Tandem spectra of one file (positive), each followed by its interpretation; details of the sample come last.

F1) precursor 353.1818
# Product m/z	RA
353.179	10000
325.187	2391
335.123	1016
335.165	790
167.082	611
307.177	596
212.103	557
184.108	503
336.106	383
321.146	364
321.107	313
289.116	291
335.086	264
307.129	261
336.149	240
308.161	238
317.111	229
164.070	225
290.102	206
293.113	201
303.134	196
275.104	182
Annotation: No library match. Formula: undetermined. Losses from the precursor: CO to 325.187, CH2O2 to 307.177. By mass alone: 167.082 C8H11N2O2+. RT = 172 s

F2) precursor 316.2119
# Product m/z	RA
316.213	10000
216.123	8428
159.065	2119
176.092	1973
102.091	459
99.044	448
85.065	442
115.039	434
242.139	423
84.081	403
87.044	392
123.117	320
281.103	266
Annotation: [M+H]+ of C16H29NO5; best candidate, uncertain: COC(=O)CCC(=O)OCCN1C(C)(C)CC(O)CC1(C)C. RT = 174 s.
Chance of each structure for C16H29NO5 [M+H]+: 0.65 COC(=O)CCC(=O)OCCN1C(C)(C)CC(O)CC1(C)C; 0.06 C=C(CC(=O)OC)OOCCN1C(C)(C)CC(O)CC1(C)C; 0.03 COC(=O)CCC(=O)OCCN1C(C)(C)CCC(O)C1(C)C; 0.26 none of these
Fragment ions: 84.081 C5H10N+; 85.065 C5H9O+; 87.044 C4H7O2+; 99.044 C5H7O2+; 102.091 C5H12NO+; 115.039 C5H7O3+; 159.065 C7H11O4+; 176.092 C7H14NO4+; 216.123 C10H18NO4+; 242.139 C12H20NO4+ (loss of C4H10O); 316.213 C16H30NO5+ (precursor)

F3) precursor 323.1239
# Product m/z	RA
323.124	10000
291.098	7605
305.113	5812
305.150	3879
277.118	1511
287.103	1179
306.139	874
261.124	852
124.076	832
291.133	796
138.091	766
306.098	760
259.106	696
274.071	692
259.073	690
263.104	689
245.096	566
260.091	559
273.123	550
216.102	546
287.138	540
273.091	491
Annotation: Best ion formula, uncertain: C15H19N2O6+. RT = 175 s.
Fragment ions: 124.076 C7H10NO+; 138.091 C8H12NO+; 216.102 C13H14NO2+; 261.124 C14H17N2O3+ (loss of CH2O3); 263.104 C13H15N2O4+ (loss of C2H4O2); 274.071 C14H12NO5+ (loss of CH7NO); 277.118 C14H17N2O4+ (loss of CH2O2); 287.103 C15H15N2O4+ (loss of 2 H2O); 291.098 C14H15N2O5+ (loss of CH4O); 305.113 C15H17N2O5+ (loss of H2O); 306.098 C15H16NO6+ (loss of NH3); 323.124 C15H19N2O6+ (precursor)

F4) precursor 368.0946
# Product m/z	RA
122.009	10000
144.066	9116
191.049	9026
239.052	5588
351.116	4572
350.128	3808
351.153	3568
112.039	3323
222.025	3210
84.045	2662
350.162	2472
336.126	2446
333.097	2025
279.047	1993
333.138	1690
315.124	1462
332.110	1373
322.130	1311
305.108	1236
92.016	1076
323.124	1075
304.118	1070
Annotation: Likely formula C12H21N3O6S2 ([M+H]+, ion C12H22N3O6S2+). RT = 177 s.
Fragment ions: 84.045 C4H6NO+; 92.016 C2H6NOS+; 112.039 C5H6NO2+; 144.066 C6H10NO3+; 191.049 C6H11N2O3S+; 222.025 C7H12NO3S2+; 239.052 C7H15N2O3S2+; 279.047 C9H15N2O4S2+ (loss of C3H7NO2)

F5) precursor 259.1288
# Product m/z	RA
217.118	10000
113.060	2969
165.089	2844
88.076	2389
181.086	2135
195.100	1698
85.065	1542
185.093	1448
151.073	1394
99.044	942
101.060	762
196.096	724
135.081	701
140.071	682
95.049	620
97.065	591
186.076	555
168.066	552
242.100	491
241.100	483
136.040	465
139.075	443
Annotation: Best ion formula, uncertain: C11H19N2O5+. RT = 177 s.
Fragment ions: 85.065 C5H9O+; 88.076 C4H10NO+; 95.049 C6H7O+; 97.065 C6H9O+; 99.044 C5H7O2+; 101.060 C5H9O2+; 113.060 C6H9O2+; 135.081 C9H11O+; 136.040 C7H6NO2+; 139.075 C8H11O2+; 140.071 C7H10NO2+; 168.066 C8H10NO3+ (loss of C3H9NO2); 181.086 C10H13O3+ (loss of CH6N2O2); 185.093 C8H13N2O3+ (loss of C3H6O2); 186.076 C8H12NO4+ (loss of C3H7NO); 196.096 C10H14NO3+ (loss of CH5NO2); 217.118 C9H17N2O4+ (loss of C2H2O)

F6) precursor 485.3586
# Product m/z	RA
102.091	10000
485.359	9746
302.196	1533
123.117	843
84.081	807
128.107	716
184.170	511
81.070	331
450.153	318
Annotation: [M+H]+ of C26H48N2O6, probably CC1(C)CC(OC(=O)CCC(=O)OC2CC(C)(C)N(CCO)C(C)(C)C2)CC(C)(C)N1CCO. RT = 178 s.
Chance of each structure for C26H48N2O6 [M+H]+: 0.71 CC1(C)CC(OC(=O)CCC(=O)OC2CC(C)(C)N(CCO)C(C)(C)C2)CC(C)(C)N1CCO; 0.04 CCON1C(C)(C)CC(OC(=O)CCC(=O)OC2CC(C)(C)N(OCC)C(C)(C)C2)CC1(C)C; 0.25 none of these
Fragment ions: 84.081 C5H10N+ tetrahydropyridinium (piperidine type); 102.091 C5H12NO+; 123.117 C9H15+; 128.107 C7H14NO+; 184.170 C11H22NO+; 302.196 C15H28NO5+; 485.359 C26H49N2O6+ (precursor)

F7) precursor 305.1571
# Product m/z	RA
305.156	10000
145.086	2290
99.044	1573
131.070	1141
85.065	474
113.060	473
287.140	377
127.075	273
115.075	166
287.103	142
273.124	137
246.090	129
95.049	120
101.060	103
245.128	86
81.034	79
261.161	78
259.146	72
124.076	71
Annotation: [M+Na]+ of C12H26O7, probably Hexaethylene glycol, OCCOCCOCCOCCOCCOCCO. Another ion of the same compound would help confirm this. RT = 180 s.
Fragment ions: 85.065 C5H9O+; 95.049 C6H7O+; 99.044 C5H7O2+; 101.060 C5H9O2+; 113.060 C6H9O2+; 115.075 C6H11O2+; 127.075 C7H11O2+; 131.070 C6H11O3+; 145.086 C7H13O3+; 305.156 C12H26NaO7+ (precursor)

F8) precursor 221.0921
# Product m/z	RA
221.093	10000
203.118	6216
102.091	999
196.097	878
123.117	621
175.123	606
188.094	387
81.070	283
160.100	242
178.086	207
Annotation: Best ion formula, uncertain: C11H13N2O3+. Another ion of the same compound would help confirm this. RT = 180 s

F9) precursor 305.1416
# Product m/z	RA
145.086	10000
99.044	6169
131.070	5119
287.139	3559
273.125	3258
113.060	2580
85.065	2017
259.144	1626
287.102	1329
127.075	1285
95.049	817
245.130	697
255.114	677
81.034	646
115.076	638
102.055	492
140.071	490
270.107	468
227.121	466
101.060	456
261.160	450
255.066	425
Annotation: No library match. Formula: undetermined. By mass alone: 145.086 C7H13O3+, 131.070 C6H11O3+, 127.075 C7H11O2+, 115.076 C6H11O2+, 113.060 C6H9O2+, 99.044 C5H7O2+, 95.049 C6H7O+, 85.065 C5H9O+, 81.034 C5H5O+. RT = 182 s

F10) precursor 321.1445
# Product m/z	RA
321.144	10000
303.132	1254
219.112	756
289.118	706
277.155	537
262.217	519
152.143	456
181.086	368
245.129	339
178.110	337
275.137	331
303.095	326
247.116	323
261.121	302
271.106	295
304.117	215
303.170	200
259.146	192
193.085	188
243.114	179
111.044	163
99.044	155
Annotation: Likely formula C16H20N2O5 ([M+H]+, ion C16H21N2O5+). RT = 183 s

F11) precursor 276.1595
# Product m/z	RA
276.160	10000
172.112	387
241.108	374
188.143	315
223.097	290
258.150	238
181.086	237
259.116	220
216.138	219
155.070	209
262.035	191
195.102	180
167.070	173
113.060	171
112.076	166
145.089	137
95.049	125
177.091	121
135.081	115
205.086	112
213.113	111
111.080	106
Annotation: Best ion formula, uncertain: C16H22NO3+. RT = 184 s.
Fragment ions: 95.049 C6H7O+; 111.080 C7H11O+; 112.076 C6H10NO+; 113.060 C6H9O2+; 135.081 C9H11O+; 145.089 C10H11N+•; 155.070 C8H11O3+; 167.070 C9H11O3+; 172.112 C12H14N+; 177.091 C11H13O2+ (loss of C5H9NO); 181.086 C10H13O3+ (loss of C6H9N); 188.143 C13H18N+ (loss of C3H4O3); 195.102 C11H15O3+ (loss of C5H7N); 205.086 C12H13O3+ (loss of C4H9N); 216.138 C14H18NO+ (loss of C2H4O2); 258.150 C16H20NO2+ (loss of H2O); 276.160 C16H22NO3+ (precursor)

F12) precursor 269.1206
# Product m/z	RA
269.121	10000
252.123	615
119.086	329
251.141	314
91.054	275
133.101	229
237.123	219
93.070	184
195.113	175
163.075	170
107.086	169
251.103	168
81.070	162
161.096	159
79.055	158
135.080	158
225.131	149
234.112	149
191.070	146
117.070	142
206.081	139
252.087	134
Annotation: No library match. Formula: undetermined. Losses from the precursor: CO2 to 225.131. By mass alone: 161.096 C11H13O+, 135.080 C9H11O+, 133.101 C10H13+, 119.086 C9H11+, 117.070 C9H9+, 107.086 C8H11+, 93.070 C7H9+, 91.054 C7H7+, 81.070 C6H9+, 79.055 C6H7+. Commonly read as 91.054 (benzyl or tropylium), though other structures fit. RT = 184 s

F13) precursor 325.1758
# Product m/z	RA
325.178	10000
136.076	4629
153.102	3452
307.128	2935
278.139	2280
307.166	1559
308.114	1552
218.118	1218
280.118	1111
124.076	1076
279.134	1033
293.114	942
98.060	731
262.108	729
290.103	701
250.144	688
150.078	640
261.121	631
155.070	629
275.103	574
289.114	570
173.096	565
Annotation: Best ion formula, uncertain: C16H25N2O5+. RT = 185 s.
Fragment ions: 98.060 C5H8NO+; 124.076 C7H10NO+; 136.076 C8H10NO+; 153.102 C8H13N2O+; 155.070 C8H11O3+; 173.096 C12H13O+; 218.118 C13H16NO2+; 250.144 C14H20NO3+ (loss of C2H5NO2); 262.108 C14H16NO4+ (loss of C2H9NO); 278.139 C15H20NO4+ (loss of CH5NO); 279.134 C14H19N2O4+ (loss of C2H6O); 280.118 C14H18NO5+ (loss of C2H7N); 307.166 C16H23N2O4+ (loss of H2O); 325.178 C16H25N2O5+ (precursor)

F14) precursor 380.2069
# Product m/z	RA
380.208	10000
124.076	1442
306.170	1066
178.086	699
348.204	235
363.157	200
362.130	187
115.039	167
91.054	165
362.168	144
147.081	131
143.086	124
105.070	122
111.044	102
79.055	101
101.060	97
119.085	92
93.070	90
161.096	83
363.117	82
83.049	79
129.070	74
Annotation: Likely formula C20H29NO6 ([M+H]+, ion C20H30NO6+). RT = 188 s.
Fragment ions: 79.055 C6H7+; 83.049 C5H7O+; 91.054 C7H7+; 93.070 C7H9+; 101.060 C5H9O2+; 105.070 C8H9+; 111.044 C6H7O2+; 115.039 C5H7O3+; 119.085 C9H11+; 124.076 C7H10NO+; 129.070 C10H9+; 143.086 C11H11+; 147.081 C10H11O+; 161.096 C11H13O+; 178.086 C10H12NO2+; 306.170 C17H24NO4+ (loss of C3H6O2); 380.208 C20H30NO6+ (precursor)

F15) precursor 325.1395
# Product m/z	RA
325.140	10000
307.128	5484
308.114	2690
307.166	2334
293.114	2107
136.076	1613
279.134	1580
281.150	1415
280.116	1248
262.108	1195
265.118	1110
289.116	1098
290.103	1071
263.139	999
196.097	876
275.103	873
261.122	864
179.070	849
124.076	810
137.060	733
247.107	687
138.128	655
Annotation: Likely formula C15H20N2O6 ([M+H]+, ion C15H21N2O6+). RT = 188 s.
Fragment ions: 124.076 C7H10NO+; 136.076 C8H10NO+; 137.060 C8H9O2+; 138.128 C9H16N+; 179.070 C10H11O3+; 196.097 C10H14NO3+; 262.108 C14H16NO4+ (loss of CH5NO2); 263.139 C14H19N2O3+ (loss of CH2O3); 265.118 C13H17N2O4+ (loss of C2H4O2); 275.103 C14H15N2O4+ (loss of CH6O2); 279.134 C14H19N2O4+ (loss of CH2O2); 281.150 C14H21N2O4+ (loss of CO2); 290.103 C15H16NO5+ (loss of H2O + NH3); 293.114 C14H17N2O5+ (loss of CH4O); 307.128 C15H19N2O5+ (loss of H2O); 325.140 C15H21N2O6+ (precursor)

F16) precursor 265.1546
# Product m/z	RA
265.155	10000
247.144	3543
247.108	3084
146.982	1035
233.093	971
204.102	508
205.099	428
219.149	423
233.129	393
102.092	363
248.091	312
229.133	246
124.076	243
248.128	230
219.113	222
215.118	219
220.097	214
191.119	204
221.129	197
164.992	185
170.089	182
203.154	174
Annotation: Ion formula C14H21N2O3+; adduct and structure open. A better scan would help confirm this. RT = 191 s

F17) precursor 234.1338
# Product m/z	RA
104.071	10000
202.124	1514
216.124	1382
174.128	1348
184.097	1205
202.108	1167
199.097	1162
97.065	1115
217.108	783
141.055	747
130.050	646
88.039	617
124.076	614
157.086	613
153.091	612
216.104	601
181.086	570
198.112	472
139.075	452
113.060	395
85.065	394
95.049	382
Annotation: [M+H]+ of C10H19NO5; a weak lead is Methyl pantothenate, COC(=O)CCNC(=O)C(O)C(C)(C)CO or something close to it. RT = 192 s.
Chance of each structure for C10H19NO5 [M+H]+: 0.43 Methyl pantothenate, COC(=O)CCNC(=O)C(O)C(C)(C)CO; 0.57 none of these
Fragment ions: 88.039 C3H6NO2+; 97.065 C6H9O+; 104.071 C4H10NO2+; 124.076 C7H10NO+; 130.050 C5H8NO3+; 139.075 C8H11O2+ (loss of C2H9NO3); 141.055 C7H9O3+ (loss of C3H11NO2); 153.091 C9H13O2+ (loss of CH7NO3); 157.086 C8H13O3+ (loss of C2H7NO2); 181.086 C10H13O3+ (loss of 2 H2O + NH3); 184.097 C9H14NO3+ (loss of CH6O2); 198.112 C10H16NO3+ (loss of 2 H2O); 199.097 C10H15O4+ (loss of H2O + NH3); 202.108 C9H16NO4+ (loss of CH4O)

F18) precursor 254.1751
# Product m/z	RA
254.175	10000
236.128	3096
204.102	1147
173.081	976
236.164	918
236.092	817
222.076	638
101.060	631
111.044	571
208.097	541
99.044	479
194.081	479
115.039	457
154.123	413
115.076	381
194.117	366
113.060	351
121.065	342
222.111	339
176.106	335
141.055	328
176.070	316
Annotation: Ion formula C14H24NO3+; adduct and structure open. RT = 193 s

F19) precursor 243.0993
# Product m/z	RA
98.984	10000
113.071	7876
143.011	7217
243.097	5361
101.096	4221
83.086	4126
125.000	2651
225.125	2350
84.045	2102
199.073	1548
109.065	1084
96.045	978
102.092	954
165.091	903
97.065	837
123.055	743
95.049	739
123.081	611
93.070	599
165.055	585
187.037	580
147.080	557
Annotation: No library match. Formula: undetermined. By mass alone: 165.091 C10H13O2+, 123.081 C8H11O+, 123.055 C6H7N2O+, 113.071 C5H9N2O+, 109.065 C7H9O+, 102.092 C5H12NO+, 101.096 C6H13O+, 97.065 C6H9O+, 96.045 C5H6NO+, 95.049 C6H7O+, 93.070 C7H9+, 84.045 C4H6NO+, 83.086 C6H11+. Commonly read as 84.045 (glutamate or glutamine fragment), though other structures fit. RT = 193 s

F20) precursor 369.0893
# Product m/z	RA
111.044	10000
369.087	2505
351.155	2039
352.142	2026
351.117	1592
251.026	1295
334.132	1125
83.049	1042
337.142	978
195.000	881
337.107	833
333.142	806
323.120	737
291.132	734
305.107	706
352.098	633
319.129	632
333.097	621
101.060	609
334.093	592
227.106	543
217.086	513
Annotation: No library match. Tentative formulas, best first: C20H18O5P+ (41% of fragment height). By mass alone: 111.044 C6H7O2+, 101.060 C5H9O2+, 83.049 C5H7O+. RT = 194 s

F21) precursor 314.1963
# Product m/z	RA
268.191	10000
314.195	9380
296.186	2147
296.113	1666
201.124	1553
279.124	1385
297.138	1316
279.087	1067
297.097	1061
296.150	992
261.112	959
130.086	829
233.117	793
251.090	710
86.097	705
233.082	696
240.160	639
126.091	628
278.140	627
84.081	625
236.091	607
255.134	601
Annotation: Likely formula C16H27NO5 ([M+H]+, ion C16H28NO5+). RT = 197 s.
Fragment ions: 84.081 C5H10N+; 86.097 C5H12N+; 126.091 C7H12NO+; 130.086 C6H12NO2+; 233.117 C14H17O3+ (loss of C2H11NO2); 240.160 C13H22NO3+ (loss of C3H6O2); 268.191 C15H26NO3+ (loss of CH2O2); 296.186 C16H26NO4+ (loss of H2O); 314.195 C16H28NO5+ (precursor)

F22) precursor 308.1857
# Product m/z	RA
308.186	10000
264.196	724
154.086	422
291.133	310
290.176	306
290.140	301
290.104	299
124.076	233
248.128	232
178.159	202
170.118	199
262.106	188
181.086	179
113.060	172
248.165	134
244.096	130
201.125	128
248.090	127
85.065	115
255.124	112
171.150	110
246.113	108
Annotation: Likely formula C17H25NO4 ([M+H]+, ion C17H26NO4+). RT = 198 s.
Fragment ions: 85.065 C5H9O+; 113.060 C6H9O2+; 124.076 C7H10NO+; 154.086 C8H12NO2+; 170.118 C9H16NO2+; 178.159 C12H20N+; 181.086 C10H13O3+; 246.113 C14H16NO3+ (loss of C3H10O); 248.128 C14H18NO3+ (loss of C3H8O); 248.165 C15H22NO2+ (loss of C2H4O2); 264.196 C16H26NO2+ (loss of CO2); 290.176 C17H24NO3+ (loss of H2O); 308.186 C17H26NO4+ (precursor)

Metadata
Mass spectrometer: Q Exactive
Run details: run type: standard; material: DOM standard
Title: Moorea2021 Diel PearlJam Recharge
Tags: Coral reefs, DOM
